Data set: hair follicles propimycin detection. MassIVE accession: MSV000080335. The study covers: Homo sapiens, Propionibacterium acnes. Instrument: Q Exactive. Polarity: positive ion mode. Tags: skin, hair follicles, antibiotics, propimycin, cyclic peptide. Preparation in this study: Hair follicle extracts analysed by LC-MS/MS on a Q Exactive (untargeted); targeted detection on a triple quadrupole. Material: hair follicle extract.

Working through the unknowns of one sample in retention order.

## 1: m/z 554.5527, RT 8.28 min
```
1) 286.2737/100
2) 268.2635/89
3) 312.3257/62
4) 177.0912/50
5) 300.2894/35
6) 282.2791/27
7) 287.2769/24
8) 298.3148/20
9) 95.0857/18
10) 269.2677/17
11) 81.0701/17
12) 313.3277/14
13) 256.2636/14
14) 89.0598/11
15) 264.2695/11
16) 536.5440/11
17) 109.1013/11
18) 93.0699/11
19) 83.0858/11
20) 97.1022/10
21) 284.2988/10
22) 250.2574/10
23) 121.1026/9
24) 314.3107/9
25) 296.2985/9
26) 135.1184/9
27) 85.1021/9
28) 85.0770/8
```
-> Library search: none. Formula candidates: C35H72NO3+, score 0.79. If right, neutral C35H71NO3, [M+H]+. If C35H72NO3+: fragments: 312.3257 C20H42NO+, 300.2894 C18H38NO2+, 286.2737 C17H36NO2+, 282.2791 C18H36NO+, 268.2635 C17H34NO+, 264.2695 C18H34N+, 256.2636 C16H34NO+, 109.1013 C8H13+, 97.1022 C7H13+, 95.0857 C7H11+, 93.0699 C7H9+, 85.1021 C6H13+, 83.0858 C6H11+, 81.0701 C6H9+. Mass differences fit H2O to 536.5440.

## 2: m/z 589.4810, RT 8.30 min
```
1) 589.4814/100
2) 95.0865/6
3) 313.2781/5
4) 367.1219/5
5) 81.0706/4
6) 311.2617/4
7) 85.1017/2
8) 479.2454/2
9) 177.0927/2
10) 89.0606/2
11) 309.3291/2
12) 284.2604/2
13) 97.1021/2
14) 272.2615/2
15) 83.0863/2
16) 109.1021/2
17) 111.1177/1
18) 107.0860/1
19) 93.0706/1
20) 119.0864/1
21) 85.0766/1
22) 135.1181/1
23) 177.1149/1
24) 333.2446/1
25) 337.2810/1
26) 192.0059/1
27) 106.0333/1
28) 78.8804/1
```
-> Ion formula probably C35H66NaO5+.

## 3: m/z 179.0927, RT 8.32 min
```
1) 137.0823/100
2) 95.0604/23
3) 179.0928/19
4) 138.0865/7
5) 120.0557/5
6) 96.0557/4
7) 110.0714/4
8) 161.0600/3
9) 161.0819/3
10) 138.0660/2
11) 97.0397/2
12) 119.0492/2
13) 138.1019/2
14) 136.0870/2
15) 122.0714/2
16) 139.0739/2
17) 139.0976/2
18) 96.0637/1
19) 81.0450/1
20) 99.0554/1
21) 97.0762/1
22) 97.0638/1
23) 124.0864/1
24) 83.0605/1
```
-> Likely formula C8H10N4O ([M+H]+, ion C8H11N4O+). Confidence 0.82.
Assigned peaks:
- 179.0928 = C8H11N4O+ (precursor)
- 137.0823 = C6H9N4+ (C2H2O lost)
- 120.0557 = C6H6N3+ (C2H5NO lost)
- 110.0714 = C5H8N3+ (C3H3NO lost)
- 96.0557 = C4H6N3+ (C4H5NO lost)
- 95.0604 = C5H7N2+ (C3H4N2O lost)

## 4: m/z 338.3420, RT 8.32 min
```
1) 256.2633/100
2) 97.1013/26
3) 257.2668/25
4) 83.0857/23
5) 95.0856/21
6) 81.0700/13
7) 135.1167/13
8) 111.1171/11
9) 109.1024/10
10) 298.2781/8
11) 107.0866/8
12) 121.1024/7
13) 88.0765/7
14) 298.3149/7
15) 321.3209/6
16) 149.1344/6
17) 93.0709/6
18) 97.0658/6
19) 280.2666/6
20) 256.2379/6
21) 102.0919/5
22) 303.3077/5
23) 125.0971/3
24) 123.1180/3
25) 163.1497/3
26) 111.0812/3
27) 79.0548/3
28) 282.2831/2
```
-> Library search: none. Formula candidates: C22H44NO+, score 0.70. If right, neutral C22H43NO, [M+H]+. If C22H44NO+: fragments: 256.2633 C16H34NO+, 111.1171 C8H15+, 102.0919 C5H12NO+, 97.1013 C7H13+, 97.0658 C6H9O+, 95.0856 C7H11+, 93.0709 C7H9+, 88.0765 C4H10NO+, 83.0857 C6H11+, 81.0700 C6H9+.

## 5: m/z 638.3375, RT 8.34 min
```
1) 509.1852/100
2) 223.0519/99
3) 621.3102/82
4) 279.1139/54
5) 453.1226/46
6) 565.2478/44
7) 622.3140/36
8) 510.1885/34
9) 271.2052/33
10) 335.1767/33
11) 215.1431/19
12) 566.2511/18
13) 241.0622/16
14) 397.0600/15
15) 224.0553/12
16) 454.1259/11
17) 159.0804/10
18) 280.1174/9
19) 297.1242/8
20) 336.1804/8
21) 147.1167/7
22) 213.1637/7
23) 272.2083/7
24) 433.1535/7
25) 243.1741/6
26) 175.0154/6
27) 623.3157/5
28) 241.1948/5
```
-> [M+NH4]+ of C33H50O7P2; best candidate, uncertain: CC(C)(C)c1ccc(OP2OCC3(CO2)COP(=O)(Oc2ccc(C(C)(C)C)cc2C(C)(C)C)OC3)c(C(C)(C)C)c1. Confidence 0.55.
Assigned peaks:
- 621.3102 = C33H51O7P2+ (NH3 lost)
- 565.2478 = C29H43O7P2+ (C4H11N lost)
- 509.1852 = C25H35O7P2+
- 453.1226 = C21H27O7P2+
- 433.1535 = C19H31O7P2+
- 397.0600 = C17H19O7P2+
- 297.1242 = C15H22O4P+
- 279.1139 = C15H20O3P+
- 271.2052 = C19H27O+
- 243.1741 = C17H23O+
- 241.1948 = C18H25+
- 241.0622 = C11H14O4P+
- 223.0519 = C11H12O3P+
- 215.1431 = C15H19O+
- 213.1637 = C16H21+
- 175.0154 = C6H8O4P+
- 159.0804 = C11H11O+
- 147.1167 = C11H15+
Chance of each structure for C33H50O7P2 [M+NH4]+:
- 55% CC(C)(C)c1ccc(OP2OCC3(CO2)COP(=O)(Oc2ccc(C(C)(C)C)cc2C(C)(C)C)OC3)c(C(C)(C)C)c1
- 45% something else

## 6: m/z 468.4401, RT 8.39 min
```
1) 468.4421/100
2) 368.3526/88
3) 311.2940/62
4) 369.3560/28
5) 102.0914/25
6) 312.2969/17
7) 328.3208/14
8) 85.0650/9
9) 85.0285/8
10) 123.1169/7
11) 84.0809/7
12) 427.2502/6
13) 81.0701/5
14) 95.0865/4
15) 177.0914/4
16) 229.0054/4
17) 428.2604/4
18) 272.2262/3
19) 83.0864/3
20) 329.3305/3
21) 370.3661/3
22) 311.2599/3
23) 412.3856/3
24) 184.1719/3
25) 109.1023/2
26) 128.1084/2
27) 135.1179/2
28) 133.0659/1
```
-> Tentatively CCCCCCCCCCCCCCCCCC(=O)OCCN1C(C)(C)CC(O)CC1(C)C or a related isomer (C29H57NO3, [M+H]+). Confidence 0.60.
Assigned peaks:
- 468.4421 = C29H58NO3+ (precursor)
- 368.3526 = C23H46NO2+
- 328.3208 = C20H42NO2+
- 311.2940 = C20H39O2+
- 102.0914 = C5H12NO+
- 95.0865 = C7H11+
- 85.0650 = C5H9O+
- 85.0285 = C4H5O2+
- 84.0809 = C5H10N+
- 81.0701 = C6H9+
Chance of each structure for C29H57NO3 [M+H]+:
- 60% CCCCCCCCCCCCCCCCCC(=O)OCCN1C(C)(C)CC(O)CC1(C)C
- 40% something else

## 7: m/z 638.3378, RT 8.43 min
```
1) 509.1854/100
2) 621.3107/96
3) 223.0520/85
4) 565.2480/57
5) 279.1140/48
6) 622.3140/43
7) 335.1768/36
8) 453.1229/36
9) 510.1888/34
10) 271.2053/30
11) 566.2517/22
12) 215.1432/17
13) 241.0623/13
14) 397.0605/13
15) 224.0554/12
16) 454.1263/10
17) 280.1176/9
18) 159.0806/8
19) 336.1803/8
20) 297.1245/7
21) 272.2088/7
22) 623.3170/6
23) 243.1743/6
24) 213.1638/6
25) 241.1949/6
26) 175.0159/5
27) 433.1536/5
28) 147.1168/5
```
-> [M+NH4]+ of C33H50O7P2; best candidate, uncertain: CC(C)(C)c1ccc(OP2OCC3(CO2)COP(=O)(Oc2ccc(C(C)(C)C)cc2C(C)(C)C)OC3)c(C(C)(C)C)c1. Confidence 0.55.
Assigned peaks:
- 621.3107 = C33H51O7P2+ (NH3 lost)
- 565.2480 = C29H43O7P2+ (C4H11N lost)
- 509.1854 = C25H35O7P2+
- 453.1229 = C21H27O7P2+
- 433.1536 = C19H31O7P2+
- 397.0605 = C17H19O7P2+
- 335.1768 = C19H28O3P+
- 297.1245 = C15H22O4P+
- 279.1140 = C15H20O3P+
- 271.2053 = C19H27O+
- 243.1743 = C17H23O+
- 241.1949 = C18H25+
- 241.0623 = C11H14O4P+
- 223.0520 = C11H12O3P+
- 215.1432 = C15H19O+
- 213.1638 = C16H21+
- 175.0159 = C6H8O4P+
- 159.0806 = C11H11O+
- 147.1168 = C11H15+
Chance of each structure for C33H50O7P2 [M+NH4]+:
- 55% CC(C)(C)c1ccc(OP2OCC3(CO2)COP(=O)(Oc2ccc(C(C)(C)C)cc2C(C)(C)C)OC3)c(C(C)(C)C)c1
- 45% something else

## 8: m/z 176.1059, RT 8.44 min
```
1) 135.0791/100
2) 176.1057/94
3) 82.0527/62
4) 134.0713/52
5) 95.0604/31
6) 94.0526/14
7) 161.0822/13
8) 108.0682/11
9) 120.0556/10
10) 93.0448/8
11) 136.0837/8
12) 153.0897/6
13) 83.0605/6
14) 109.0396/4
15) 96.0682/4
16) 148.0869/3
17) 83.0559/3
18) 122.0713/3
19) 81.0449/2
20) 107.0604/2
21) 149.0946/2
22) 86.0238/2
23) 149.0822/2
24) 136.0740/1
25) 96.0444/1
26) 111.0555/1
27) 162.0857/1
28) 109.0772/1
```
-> Ion formula probably C11H14NO+. This ion alone may not settle the call.

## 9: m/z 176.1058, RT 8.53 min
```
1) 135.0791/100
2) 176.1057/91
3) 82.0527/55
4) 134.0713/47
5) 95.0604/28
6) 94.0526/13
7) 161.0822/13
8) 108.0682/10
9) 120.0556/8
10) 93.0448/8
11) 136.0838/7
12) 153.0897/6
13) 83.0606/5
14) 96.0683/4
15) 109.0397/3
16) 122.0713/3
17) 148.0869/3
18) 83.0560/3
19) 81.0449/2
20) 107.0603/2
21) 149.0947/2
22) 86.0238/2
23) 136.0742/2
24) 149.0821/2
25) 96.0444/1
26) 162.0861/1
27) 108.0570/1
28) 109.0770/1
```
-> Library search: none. Formula: undetermined. Low-mass fragments fit 134.0713 C7H8N3+, 120.0556 C6H6N3+.

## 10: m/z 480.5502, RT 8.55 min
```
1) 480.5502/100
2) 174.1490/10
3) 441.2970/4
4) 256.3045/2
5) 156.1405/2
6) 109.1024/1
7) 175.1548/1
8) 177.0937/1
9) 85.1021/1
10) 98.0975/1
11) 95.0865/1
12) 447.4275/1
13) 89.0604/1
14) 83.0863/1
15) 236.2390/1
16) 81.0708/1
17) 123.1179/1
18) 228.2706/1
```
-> Likely siloxane background ion. This scan alone may not settle the call. Confidence 0.93.

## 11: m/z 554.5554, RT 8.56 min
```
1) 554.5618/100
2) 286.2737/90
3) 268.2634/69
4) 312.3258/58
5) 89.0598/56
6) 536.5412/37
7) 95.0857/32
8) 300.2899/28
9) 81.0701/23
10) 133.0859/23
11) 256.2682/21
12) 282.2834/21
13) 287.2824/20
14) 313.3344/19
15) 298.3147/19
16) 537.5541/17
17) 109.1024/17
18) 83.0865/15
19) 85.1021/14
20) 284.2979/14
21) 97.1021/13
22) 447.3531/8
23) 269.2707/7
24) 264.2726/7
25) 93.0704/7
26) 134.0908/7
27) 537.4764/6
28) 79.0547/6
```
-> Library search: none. Formula: undetermined. Low-mass fragments fit 95.0857 C7H11+, 93.0704 C7H9+, 89.0598 C4H9O2+, 85.1021 C6H13+, 81.0701 C6H9+, 79.0547 C6H7+.

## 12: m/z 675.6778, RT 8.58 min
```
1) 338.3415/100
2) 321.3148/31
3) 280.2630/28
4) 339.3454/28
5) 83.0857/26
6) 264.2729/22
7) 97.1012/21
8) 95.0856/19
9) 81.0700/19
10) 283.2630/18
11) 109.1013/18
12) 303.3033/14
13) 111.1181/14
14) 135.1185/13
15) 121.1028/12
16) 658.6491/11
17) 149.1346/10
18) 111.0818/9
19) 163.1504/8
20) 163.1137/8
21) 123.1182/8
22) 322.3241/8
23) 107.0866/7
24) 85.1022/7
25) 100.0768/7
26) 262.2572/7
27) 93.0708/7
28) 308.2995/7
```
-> A weak lead: FA 22:1 amide, C22H43NO, [2M+H]+. This ion alone may not settle the call. Confidence 0.77.
Assigned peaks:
- 658.6491 = C44H84NO2+ (NH3 lost)
- 338.3415 = C22H44NO+
- 321.3148 = C22H41O+
- 303.3033 = C22H39+
- 283.2630 = C18H35O2+
- 280.2630 = C18H34NO+
- 109.1013 = C8H13+
- 107.0866 = C8H11+
- 97.1012 = C7H13+
- 95.0856 = C7H11+
- 93.0708 = C7H9+
- 85.1022 = C6H13+
- 83.0857 = C6H11+
- 81.0700 = C6H9+

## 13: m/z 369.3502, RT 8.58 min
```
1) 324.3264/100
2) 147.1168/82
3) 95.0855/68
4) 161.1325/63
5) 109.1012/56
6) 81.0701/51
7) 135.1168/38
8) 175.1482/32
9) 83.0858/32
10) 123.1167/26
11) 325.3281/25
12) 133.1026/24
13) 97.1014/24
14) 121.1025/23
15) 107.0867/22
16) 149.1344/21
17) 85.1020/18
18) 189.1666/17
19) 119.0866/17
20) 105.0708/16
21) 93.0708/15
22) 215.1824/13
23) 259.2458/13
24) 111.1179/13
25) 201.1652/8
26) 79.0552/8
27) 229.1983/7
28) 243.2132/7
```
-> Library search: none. Formula: undetermined. Low-mass fragments fit 161.1325 C12H17+, 147.1168 C11H15+, 109.1012 C8H13+, 105.0708 C8H9+, 97.1014 C7H13+, 95.0855 C7H11+, 93.0708 C7H9+, 85.1020 C6H13+, 83.0858 C6H11+, 81.0701 C6H9+, 79.0552 C6H7+.

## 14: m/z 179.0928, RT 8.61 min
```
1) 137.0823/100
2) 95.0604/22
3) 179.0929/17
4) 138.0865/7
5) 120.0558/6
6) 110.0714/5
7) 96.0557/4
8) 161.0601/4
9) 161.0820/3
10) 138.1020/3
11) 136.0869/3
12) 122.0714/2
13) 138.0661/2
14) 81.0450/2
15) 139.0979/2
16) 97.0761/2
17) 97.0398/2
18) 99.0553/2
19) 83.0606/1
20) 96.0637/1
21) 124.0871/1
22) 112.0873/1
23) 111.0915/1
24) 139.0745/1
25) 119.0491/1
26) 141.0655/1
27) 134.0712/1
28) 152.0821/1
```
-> Likely formula C8H10N4O ([M+H]+, ion C8H11N4O+). Confidence 0.83.
Assigned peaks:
- 179.0929 = C8H11N4O+ (precursor)
- 137.0823 = C6H9N4+ (C2H2O lost)
- 120.0558 = C6H6N3+ (C2H5NO lost)
- 110.0714 = C5H8N3+ (C3H3NO lost)
- 96.0557 = C4H6N3+ (C4H5NO lost)
- 95.0604 = C5H7N2+ (C3H4N2O lost)

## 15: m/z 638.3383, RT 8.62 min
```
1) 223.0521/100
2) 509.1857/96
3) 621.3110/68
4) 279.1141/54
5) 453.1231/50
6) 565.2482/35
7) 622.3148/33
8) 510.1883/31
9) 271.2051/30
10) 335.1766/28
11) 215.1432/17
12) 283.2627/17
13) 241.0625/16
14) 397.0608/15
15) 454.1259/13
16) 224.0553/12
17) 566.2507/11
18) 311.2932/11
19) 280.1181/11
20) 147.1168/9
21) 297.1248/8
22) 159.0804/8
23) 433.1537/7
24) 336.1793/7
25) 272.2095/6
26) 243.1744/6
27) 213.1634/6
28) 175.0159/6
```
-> [M+NH4]+ of C33H50O7P2; best candidate, uncertain: CC(C)(C)c1ccc(OP2OCC3(CO2)COP(=O)(Oc2ccc(C(C)(C)C)cc2C(C)(C)C)OC3)c(C(C)(C)C)c1. Confidence 0.54.
Assigned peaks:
- 621.3110 = C33H51O7P2+ (NH3 lost)
- 565.2482 = C29H43O7P2+ (C4H11N lost)
- 509.1857 = C25H35O7P2+
- 453.1231 = C21H27O7P2+
- 433.1537 = C19H31O7P2+
- 397.0608 = C17H19O7P2+
- 311.2932 = C20H39O2+
- 297.1248 = C15H22O4P+
- 283.2627 = C18H35O2+
- 279.1141 = C15H20O3P+
- 271.2051 = C19H27O+
- 243.1744 = C17H23O+
- 241.0625 = C11H14O4P+
- 223.0521 = C11H12O3P+
- 215.1432 = C15H19O+
- 213.1634 = C16H21+
- 175.0159 = C6H8O4P+
- 159.0804 = C11H11O+
- 147.1168 = C11H15+
Chance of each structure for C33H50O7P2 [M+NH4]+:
- 54% CC(C)(C)c1ccc(OP2OCC3(CO2)COP(=O)(Oc2ccc(C(C)(C)C)cc2C(C)(C)C)OC3)c(C(C)(C)C)c1
- 46% something else

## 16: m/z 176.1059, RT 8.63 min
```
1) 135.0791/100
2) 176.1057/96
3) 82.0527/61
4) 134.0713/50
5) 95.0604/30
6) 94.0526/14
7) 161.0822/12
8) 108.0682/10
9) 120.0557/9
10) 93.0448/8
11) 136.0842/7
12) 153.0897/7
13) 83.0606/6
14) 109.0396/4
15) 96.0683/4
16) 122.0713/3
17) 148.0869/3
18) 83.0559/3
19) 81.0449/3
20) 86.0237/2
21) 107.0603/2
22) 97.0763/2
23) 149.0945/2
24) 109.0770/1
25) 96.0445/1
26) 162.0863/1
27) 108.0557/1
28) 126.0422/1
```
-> Ion formula probably C11H14NO+. This ion alone may not settle the call.

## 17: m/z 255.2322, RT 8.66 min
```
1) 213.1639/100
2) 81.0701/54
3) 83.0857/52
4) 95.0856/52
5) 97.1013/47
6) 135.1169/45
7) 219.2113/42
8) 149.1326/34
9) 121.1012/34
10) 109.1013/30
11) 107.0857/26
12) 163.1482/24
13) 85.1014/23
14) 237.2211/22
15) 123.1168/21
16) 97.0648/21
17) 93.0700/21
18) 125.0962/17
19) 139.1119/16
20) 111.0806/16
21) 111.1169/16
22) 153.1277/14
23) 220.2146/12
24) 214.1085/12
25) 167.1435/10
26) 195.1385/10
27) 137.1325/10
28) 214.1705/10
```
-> Ion formula C16H31O2+; adduct and structure open. Confidence 1.00.
Assigned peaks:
- 237.2211 = C16H29O+ (H2O lost)
- 219.2113 = C16H27+ (2 H2O lost)
- 167.1435 = C11H19O+ (C5H12O lost)
- 153.1277 = C10H17O+
- 139.1119 = C9H15O+
- 137.1325 = C10H17+
- 125.0962 = C8H13O+
- 111.1169 = C8H15+
- 111.0806 = C7H11O+
- 109.1013 = C8H13+
- 107.0857 = C8H11+
- 97.1013 = C7H13+
- 97.0648 = C6H9O+
- 95.0856 = C7H11+
- 93.0700 = C7H9+
- 85.1014 = C6H13+
- 83.0857 = C6H11+
- 81.0701 = C6H9+

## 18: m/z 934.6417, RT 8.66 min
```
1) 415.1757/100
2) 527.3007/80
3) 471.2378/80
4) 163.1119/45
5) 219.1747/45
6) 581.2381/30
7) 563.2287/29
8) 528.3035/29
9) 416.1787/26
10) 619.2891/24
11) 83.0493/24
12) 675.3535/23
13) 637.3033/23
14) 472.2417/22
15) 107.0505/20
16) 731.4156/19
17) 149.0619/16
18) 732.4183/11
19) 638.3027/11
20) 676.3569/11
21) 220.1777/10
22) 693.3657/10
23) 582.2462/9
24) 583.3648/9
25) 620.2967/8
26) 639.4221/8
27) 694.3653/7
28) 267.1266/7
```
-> [M+NH4]+ of C56H84O10, probably CC(C)(C)c1cc(CCC(=O)OCC(CO)(COC(=O)CCc2cc(C(C)(C)C)c(O)c(C(C)(C)C)c2)COC(=O)CCc2cc(C(C)(C)C)c(O)c(C(C)(C)C)c2)cc(C(C)(C)C)c1O. Confidence 0.75.
Assigned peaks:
- 693.3657 = C40H53O10+
- 637.3033 = C36H45O10+
- 583.3648 = C35H51O7+
- 581.2381 = C32H37O10+
- 527.3007 = C31H43O7+
- 471.2378 = C27H35O7+
- 415.1757 = C23H27O7+
- 219.1747 = C15H23O+ (piece *Cc1cc(C(C)(C)C)c(O)c(C(C)(C)C)c1)
- 163.1119 = C11H15O+
- 83.0493 = C5H7O+
Chance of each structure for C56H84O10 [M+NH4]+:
- 75% CC(C)(C)c1cc(CCC(=O)OCC(CO)(COC(=O)CCc2cc(C(C)(C)C)c(O)c(C(C)(C)C)c2)COC(=O)CCc2cc(C(C)(C)C)c(O)c(C(C)(C)C)c2)cc(C(C)(C)C)c1O
- 25% something else

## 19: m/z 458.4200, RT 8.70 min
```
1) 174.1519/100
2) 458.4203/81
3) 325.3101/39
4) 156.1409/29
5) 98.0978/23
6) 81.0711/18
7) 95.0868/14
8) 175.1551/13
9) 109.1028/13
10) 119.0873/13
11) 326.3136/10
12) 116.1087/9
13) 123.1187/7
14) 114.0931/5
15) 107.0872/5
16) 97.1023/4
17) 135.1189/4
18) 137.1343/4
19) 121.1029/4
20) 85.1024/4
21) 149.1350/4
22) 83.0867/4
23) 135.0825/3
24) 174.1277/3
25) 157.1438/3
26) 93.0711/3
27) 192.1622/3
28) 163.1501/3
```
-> Ion formula C27H56NO4+; adduct and structure open. This scan alone may not settle the call.
